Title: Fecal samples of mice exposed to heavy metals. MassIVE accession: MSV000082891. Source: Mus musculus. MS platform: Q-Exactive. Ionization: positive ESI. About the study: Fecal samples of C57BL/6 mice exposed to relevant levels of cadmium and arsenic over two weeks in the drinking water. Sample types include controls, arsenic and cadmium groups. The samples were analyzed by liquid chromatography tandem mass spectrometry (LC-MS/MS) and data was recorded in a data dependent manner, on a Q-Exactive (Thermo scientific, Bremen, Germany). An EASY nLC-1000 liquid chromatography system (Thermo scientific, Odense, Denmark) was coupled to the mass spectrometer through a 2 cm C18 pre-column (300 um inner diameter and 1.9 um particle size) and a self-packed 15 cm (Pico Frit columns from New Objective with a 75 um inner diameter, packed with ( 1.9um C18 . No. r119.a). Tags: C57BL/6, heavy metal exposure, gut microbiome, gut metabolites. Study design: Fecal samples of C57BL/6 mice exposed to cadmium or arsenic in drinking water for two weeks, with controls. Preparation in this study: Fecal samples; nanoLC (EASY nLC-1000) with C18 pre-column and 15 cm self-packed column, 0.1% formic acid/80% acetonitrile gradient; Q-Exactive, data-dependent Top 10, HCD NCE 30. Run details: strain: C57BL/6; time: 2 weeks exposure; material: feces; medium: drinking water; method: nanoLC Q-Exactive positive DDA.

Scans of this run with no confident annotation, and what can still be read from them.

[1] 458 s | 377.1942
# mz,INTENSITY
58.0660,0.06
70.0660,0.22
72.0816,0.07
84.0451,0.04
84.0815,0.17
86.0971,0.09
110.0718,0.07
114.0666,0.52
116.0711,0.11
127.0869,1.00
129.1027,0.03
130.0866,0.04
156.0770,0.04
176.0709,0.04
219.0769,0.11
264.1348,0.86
Tentative composition C16H29N2O8+. The call may need more than this one scan.

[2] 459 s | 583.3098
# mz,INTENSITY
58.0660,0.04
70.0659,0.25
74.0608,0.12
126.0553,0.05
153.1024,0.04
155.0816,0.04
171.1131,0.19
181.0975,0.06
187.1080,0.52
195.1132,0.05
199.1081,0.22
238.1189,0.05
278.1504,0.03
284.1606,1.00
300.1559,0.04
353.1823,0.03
Low-mass fragments fit 74.0608 C3H8NO+, 70.0659 C4H8N+. Commonly read as 70.0659 (proline immonium), though other structures fit.

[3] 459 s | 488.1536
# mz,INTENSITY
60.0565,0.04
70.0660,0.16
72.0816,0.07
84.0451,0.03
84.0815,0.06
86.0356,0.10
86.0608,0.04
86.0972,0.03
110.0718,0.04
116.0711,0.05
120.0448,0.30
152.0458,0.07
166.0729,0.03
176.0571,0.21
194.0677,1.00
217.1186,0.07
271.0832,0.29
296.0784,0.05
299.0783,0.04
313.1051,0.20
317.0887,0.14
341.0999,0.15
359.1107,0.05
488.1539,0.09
Tentative composition C20H22N7O8+.
Peak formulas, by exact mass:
70.0660: C4H8N+
72.0816: C4H10N+
84.0815: C5H10N+
116.0711: C5H10NO2+
120.0448: C7H6NO+
152.0458: C6H6N3O2+
317.0887: C14H13N4O5+
359.1107: C15H15N6O5+
488.1539: precursor

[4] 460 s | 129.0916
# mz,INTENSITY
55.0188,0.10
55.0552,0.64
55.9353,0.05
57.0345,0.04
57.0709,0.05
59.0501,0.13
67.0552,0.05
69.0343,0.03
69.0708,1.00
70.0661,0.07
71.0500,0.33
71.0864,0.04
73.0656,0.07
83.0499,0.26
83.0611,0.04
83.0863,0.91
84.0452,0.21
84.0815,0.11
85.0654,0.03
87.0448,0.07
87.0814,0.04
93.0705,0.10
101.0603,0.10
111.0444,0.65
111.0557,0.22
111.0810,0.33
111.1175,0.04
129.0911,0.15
Mass differences fit H2O to 111.0810, CH2O2 to 83.0863, C2H6O to 83.0499, C2H4O2 to 69.0708. Low-mass fragments fit 87.0448 C4H7O2+, 84.0815 C5H10N+, 84.0452 C4H6NO+, 83.0863 C6H11+, 83.0499 C5H7O+, 73.0656 C4H9O+, 71.0500 C4H7O+, 70.0661 C4H8N+, 69.0708 C5H9+, 59.0501 C3H7O+, 55.0552 C4H7+, 55.0188 C3H3O+. Commonly read as 84.0452 (glutamate or glutamine fragment), though other structures fit.

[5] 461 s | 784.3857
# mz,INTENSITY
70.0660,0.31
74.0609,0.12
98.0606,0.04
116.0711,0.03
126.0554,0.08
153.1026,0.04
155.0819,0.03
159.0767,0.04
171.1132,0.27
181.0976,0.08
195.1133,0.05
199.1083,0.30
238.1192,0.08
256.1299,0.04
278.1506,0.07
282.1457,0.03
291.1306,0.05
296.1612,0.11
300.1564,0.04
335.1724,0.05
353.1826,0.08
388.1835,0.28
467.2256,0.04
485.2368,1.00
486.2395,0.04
Low-mass fragments fit 74.0609 C3H8NO+, 70.0660 C4H8N+. Commonly read as 70.0660 (proline immonium), though other structures fit.

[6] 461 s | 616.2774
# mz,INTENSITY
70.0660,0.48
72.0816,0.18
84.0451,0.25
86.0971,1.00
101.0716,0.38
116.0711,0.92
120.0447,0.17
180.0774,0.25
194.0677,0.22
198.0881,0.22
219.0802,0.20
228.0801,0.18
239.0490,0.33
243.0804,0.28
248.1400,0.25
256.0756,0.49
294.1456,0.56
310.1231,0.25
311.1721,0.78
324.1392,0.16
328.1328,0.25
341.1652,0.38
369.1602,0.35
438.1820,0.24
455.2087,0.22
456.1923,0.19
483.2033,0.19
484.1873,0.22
C25H42N7O9S+; most likely C25H41N7O9S as [M+H]+. No structure assigned.
Peak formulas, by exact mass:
70.0660: C4H8N+
72.0816: C4H10N+
84.0451: C4H6NO+
86.0971: C5H12N+
101.0716: C4H9N2O+
116.0711: C5H10NO2+
120.0447: C7H6NO+
180.0774: C8H10N3O2+
198.0881: C8H12N3O3+
248.1400: C13H18N3O2+
294.1456: C14H20N3O4+

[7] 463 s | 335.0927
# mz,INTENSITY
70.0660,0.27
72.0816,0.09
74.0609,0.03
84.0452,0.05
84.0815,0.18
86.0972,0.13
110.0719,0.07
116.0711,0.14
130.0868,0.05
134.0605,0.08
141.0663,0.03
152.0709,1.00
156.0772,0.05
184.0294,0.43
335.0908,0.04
Low-mass fragments fit 156.0772 C6H10N3O2+, 116.0711 C5H10NO2+, 86.0972 C5H12N+, 84.0815 C5H10N+, 84.0452 C4H6NO+, 72.0816 C4H10N+, 70.0660 C4H8N+. Commonly read as 84.0815 (lysine or pipecolate immonium), 70.0660 (proline immonium), though other structures fit.

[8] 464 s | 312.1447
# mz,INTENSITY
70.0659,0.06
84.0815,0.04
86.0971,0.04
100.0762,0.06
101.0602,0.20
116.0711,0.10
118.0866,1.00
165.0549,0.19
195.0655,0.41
Tentative composition C15H22NO6+.
Peak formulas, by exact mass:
70.0659: C4H8N+
100.0762: C5H10NO+
101.0602: C5H9O2+
116.0711: C5H10NO2+
118.0866: C5H12NO2+
165.0549: C9H9O3+
195.0655: C10H11O4+

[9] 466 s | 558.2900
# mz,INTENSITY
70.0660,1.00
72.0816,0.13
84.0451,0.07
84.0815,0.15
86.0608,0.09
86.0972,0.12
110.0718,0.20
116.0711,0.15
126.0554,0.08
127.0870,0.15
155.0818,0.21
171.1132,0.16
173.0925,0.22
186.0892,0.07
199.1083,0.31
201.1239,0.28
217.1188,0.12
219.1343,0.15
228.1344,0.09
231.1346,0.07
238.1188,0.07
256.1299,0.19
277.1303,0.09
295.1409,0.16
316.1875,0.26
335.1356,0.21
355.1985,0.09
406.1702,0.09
C23H40N7O9+; most likely C23H39N7O9 as [M+H]+. No structure assigned. A better scan would help confirm this.
Peak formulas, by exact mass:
70.0660: C4H8N+
72.0816: C4H10N+
84.0451: C4H6NO+
84.0815: C5H10N+
86.0608: C4H8NO+
86.0972: C5H12N+
110.0718: C5H8N3+
116.0711: C5H10NO2+
126.0554: C6H8NO2+
127.0870: C6H11N2O+
155.0818: C7H11N2O2+
171.1132: C8H15N2O2+
173.0925: C7H13N2O3+
199.1083: C9H15N2O3+
201.1239: C9H17N2O3+
217.1188: C9H17N2O4+
219.1343: C9H19N2O4+
228.1344: C10H18N3O3+
231.1346: C10H19N2O4+
238.1188: C11H16N3O3+
256.1299: C11H18N3O4+
406.1702: C13H24N7O8+

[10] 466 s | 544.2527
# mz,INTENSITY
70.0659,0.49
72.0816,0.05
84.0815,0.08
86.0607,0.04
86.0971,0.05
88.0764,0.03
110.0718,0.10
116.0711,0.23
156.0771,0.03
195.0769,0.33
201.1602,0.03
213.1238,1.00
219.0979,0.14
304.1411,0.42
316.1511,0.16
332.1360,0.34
Tentative composition C25H34N7O7+.
Peak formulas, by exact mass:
70.0659: C4H8N+
72.0816: C4H10N+
84.0815: C5H10N+
86.0971: C5H12N+
110.0718: C5H8N3+
116.0711: C5H10NO2+
195.0769: C9H11N2O3+
213.1238: C10H17N2O3+
219.0979: C8H15N2O5+
332.1360: C15H18N5O4+

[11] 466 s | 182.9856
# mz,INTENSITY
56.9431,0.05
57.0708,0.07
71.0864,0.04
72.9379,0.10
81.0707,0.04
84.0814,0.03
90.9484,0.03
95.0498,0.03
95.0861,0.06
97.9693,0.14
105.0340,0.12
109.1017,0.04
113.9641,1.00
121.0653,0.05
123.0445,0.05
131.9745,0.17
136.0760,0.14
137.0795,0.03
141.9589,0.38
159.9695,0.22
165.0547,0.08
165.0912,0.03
Likely iron adduct ion: FeC5H7N2O2+. A better scan would help confirm this.

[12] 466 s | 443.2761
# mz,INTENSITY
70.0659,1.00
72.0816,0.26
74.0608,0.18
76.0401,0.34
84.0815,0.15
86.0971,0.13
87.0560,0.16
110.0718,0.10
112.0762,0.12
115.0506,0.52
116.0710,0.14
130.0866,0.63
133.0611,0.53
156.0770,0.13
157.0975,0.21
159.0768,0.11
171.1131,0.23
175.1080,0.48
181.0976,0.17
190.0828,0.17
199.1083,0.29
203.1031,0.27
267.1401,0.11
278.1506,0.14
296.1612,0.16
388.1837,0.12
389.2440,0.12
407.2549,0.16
Mass differences fit 2 H2O to 407.2549, 3 H2O to 389.2440. Low-mass fragments fit 159.0768 C6H11N2O3+, 156.0770 C6H10N3O2+, 116.0710 C5H10NO2+, 115.0506 C4H7N2O2+, 87.0560 C3H7N2O+, 86.0971 C5H12N+, 84.0815 C5H10N+, 76.0401 C2H6NO2+, 74.0608 C3H8NO+, 72.0816 C4H10N+, 70.0659 C4H8N+. Commonly read as 70.0659 (proline immonium), though other structures fit.

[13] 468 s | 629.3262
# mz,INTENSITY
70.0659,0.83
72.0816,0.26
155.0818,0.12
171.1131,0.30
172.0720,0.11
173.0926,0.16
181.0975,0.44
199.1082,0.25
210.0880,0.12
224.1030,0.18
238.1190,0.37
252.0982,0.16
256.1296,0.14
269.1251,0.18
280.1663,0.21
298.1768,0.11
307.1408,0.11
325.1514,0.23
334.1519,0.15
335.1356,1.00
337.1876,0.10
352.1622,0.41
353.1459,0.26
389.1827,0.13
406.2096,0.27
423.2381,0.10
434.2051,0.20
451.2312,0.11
Low-mass fragments fit 173.0926 C7H13N2O3+, 172.0720 C6H10N3O3+, 72.0816 C4H10N+, 70.0659 C4H8N+. Commonly read as 70.0659 (proline immonium), though other structures fit.

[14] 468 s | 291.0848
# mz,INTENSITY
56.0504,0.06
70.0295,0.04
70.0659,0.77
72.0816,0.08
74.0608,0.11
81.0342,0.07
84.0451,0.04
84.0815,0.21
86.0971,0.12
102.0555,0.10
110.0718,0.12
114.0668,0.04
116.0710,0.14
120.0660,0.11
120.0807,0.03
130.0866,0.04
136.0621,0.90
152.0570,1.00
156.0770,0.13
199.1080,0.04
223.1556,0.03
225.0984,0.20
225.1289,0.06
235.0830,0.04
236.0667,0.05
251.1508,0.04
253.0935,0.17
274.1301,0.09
Low-mass fragments fit 156.0770 C6H10N3O2+, 120.0660 C4H10NO3+, 116.0710 C5H10NO2+, 102.0555 C4H8NO2+, 86.0971 C5H12N+, 84.0815 C5H10N+, 81.0342 C5H5O+, 74.0608 C3H8NO+, 72.0816 C4H10N+, 70.0659 C4H8N+, 56.0504 C3H6N+. Commonly read as 84.0815 (lysine or pipecolate immonium), 70.0659 (proline immonium), though other structures fit.

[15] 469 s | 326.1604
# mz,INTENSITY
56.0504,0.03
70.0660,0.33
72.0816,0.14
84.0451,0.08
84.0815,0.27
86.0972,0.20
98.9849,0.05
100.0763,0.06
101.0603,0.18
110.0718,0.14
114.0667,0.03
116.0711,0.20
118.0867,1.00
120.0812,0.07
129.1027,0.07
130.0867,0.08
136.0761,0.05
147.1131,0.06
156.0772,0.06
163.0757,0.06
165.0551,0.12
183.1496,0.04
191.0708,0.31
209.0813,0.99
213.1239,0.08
Tentative composition C16H24NO6+. A better scan would help confirm this.
Peak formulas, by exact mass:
70.0660: C4H8N+
72.0816: C4H10N+
84.0451: C4H6NO+
84.0815: C5H10N+
86.0972: C5H12N+
100.0763: C5H10NO+
101.0603: C5H9O2+
116.0711: C5H10NO2+
118.0867: C5H12NO2+
120.0812: C8H10N+
130.0867: C6H12NO2+
136.0761: C8H10NO+
163.0757: C10H11O2+
165.0551: C9H9O3+
191.0708: C11H11O3+
209.0813: C11H13O4+
